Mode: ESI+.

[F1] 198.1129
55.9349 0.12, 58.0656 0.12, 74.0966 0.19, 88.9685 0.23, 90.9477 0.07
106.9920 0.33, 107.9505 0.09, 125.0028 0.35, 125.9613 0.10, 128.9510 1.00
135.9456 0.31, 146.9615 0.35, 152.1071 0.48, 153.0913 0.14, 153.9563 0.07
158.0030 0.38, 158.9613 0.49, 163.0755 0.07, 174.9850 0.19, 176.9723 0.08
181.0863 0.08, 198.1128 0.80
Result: Ion formula probably C10H16NO3+. This scan alone may not settle the call. Some main peaks are unassigned, so the spectrum may be mixed. Retention time: 2.0 min.

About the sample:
Organism: Homo sapiens
Mass spectrometer: Q Exactive
Clinical group: schizophrenia
Method: positive mode, Q Exactive
Material: stool
Dataset: Schizophrenia and aging study
Tags: Metabolomics, Stool, LC/MS
